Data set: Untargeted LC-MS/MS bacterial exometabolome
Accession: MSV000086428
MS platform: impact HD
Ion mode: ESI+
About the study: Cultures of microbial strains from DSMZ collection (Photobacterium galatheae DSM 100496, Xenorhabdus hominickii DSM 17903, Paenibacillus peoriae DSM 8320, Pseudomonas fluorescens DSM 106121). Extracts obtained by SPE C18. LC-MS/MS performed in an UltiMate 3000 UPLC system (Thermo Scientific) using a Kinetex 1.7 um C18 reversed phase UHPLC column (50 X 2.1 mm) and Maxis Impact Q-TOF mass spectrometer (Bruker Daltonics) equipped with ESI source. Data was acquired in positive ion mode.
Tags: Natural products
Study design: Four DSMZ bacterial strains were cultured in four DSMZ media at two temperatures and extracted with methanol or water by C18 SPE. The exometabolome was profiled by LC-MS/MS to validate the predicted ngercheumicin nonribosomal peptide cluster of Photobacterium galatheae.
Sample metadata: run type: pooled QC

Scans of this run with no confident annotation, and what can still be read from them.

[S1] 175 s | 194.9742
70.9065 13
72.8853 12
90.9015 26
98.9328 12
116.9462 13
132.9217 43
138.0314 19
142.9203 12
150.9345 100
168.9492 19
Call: Reads as inorganic or metal-containing ion.

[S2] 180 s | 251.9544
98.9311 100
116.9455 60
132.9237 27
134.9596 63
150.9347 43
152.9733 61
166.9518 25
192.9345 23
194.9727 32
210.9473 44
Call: Reads as inorganic or metal-containing ion.

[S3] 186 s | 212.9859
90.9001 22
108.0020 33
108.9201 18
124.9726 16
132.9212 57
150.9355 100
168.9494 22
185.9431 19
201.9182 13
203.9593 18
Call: Reads as inorganic or metal-containing ion. This scan alone may not settle the call.

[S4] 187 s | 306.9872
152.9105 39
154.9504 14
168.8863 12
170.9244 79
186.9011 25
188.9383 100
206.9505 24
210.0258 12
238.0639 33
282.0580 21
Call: Reads as inorganic or metal-containing ion.

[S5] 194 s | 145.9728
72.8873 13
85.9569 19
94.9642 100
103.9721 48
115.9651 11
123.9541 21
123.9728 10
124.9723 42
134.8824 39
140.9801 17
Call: Reads as inorganic or metal-containing ion.

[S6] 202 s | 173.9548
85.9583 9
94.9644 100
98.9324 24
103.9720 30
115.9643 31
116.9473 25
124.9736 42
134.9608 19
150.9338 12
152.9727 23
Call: Reads as inorganic or metal-containing ion.

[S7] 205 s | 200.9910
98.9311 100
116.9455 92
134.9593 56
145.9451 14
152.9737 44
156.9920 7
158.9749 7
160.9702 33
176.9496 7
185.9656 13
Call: Reads as inorganic or metal-containing ion.

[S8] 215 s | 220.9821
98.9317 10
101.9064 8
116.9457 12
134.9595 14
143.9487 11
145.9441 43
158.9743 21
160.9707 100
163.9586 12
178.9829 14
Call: Reads as inorganic or metal-containing ion.
